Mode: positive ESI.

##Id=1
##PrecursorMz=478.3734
(240.232,1000) (C15H30NO+),(241.235,145),
(434.352,79) (C23H48NO6+ loss of C2H4O),(478.374,590) (C25H52NO7+ (precursor))
END
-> Best ion formula, uncertain: C25H52NO7+. tR 6.0 min.
Possible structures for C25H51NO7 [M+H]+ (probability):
- CCCCCCCCCCCCN(C=O)CCOCCOCCOCCOCCOCCO (in silico) (20%)
- not listed (80%)

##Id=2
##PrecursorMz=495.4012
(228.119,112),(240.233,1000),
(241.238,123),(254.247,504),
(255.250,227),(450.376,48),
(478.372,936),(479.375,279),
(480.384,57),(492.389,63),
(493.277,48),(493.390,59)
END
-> Losses from the precursor: NH3 to 478.372. tR 6.0 min.

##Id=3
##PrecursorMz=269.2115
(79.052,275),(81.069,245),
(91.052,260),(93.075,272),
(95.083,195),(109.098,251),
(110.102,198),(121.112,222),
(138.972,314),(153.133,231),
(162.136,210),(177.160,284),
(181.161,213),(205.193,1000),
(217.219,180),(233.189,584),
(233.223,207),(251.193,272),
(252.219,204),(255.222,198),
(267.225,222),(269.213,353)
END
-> Best ion formula, uncertain: C16H29O3+. This scan alone may not settle the call. Much of the strong signal is not assigned to this ion. tR 6.1 min.

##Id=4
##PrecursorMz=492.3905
(254.247,1000) (C16H32NO+),(255.252,202),
(492.391,198) (C26H54NO7+ (precursor))
END
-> Best ion formula, uncertain: C26H54NO7+. tR 6.1 min.

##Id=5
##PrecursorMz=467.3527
(89.062,122),(105.064,130),
(177.127,108) (C12H17O+),(191.145,173) (C13H19O+),
(201.165,222) (C15H21+),(202.168,130),
(213.163,186) (C16H21+),(215.180,181) (C16H23+),
(216.188,170),(243.213,197) (C18H27+),
(249.190,205),(261.187,277) (C17H25O2+),
(262.188,125),(267.219,119),
(275.201,153) (C18H27O2+),(303.230,137) (C20H31O2+),
(385.292,506) (C29H37+ loss of C2H10O3),(386.292,290),
(387.301,132) (C29H39+ loss of C2H8O3),(407.330,537) (C29H43O+ loss of C2H4O2),
(408.322,171),(467.355,1000) (C31H47O3+ (precursor))
END
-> Best ion formula, uncertain: C31H47O3+. tR 6.2 min.

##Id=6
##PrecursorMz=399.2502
(83.083,59),(101.095,79) (C6H13O+),
(122.067,60),(143.038,65),
(199.072,616) (C6H16O5P+),(217.159,60) (C15H21O+),
(228.140,56),(241.179,51),
(245.230,46),(271.151,159),
(283.268,259),(299.163,646) (C12H28O6P+),
(299.249,60),(300.165,61),
(301.168,49),(319.294,51),
(381.275,52),(383.279,93),
(395.341,48),(397.311,73),
(397.347,137),(399.250,1000) (C18H40O7P+ (precursor))
END
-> Tentatively Tri(butoxyethyl)phosphate, CCCCOCCOP(=O)(OCCOCCCC)OCCOCCCC (C18H39O7P, [M+H]+). Likely class: Organic phosphoric acids and derivatives. tR 6.2 min.
Possible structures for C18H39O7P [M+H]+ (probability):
- Tri(butoxyethyl)phosphate, CCCCOCCOP(=O)(OCCOCCCC)OCCOCCCC (77%)
- tris[1-(2-methylpropoxy)ethyl] phosphate, CC(C)COC(C)OP(=O)(OC(C)OCC(C)C)OC(C)OCC(C)C (6%)
- not listed (17%)

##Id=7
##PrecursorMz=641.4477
(227.201,1000) (C14H27O2+),(228.202,157),
(359.276,41) (C20H39O5+),(561.400,42) (C30H57O9+ loss of C2H8O3),
(639.407,87),(641.448,174) (C32H65O12+ (precursor))
END
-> Likely CCCCCCCCCCCC(=O)OCCOCCOCCOCCOCCOCCOCCOCCOCCOCCO or a close isomer (C32H64O12, [M+H]+). Likely class: Fatty Acyls. tR 6.3 min.
Possible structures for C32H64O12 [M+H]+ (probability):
- CCCCCCCCCCCC(=O)OCCOCCOCCOCCOCCOCCOCCOCCOCCOCCO (76%)
- not listed (24%)

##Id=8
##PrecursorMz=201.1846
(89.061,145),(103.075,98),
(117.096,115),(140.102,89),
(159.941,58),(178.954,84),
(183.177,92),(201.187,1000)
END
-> [M+H]+ of C12H24O2; a weak lead is Dodecanoic acid, CCCCCCCCCCCC(=O)O or something close to it. tR 6.3 min.

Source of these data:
Species: Homo sapiens
Acquired on: maXis
Preparation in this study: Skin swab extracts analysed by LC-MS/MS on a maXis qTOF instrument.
Material: skin swab extract
Dataset: skin swabs
Tags: skin swabs, lesions
MassIVE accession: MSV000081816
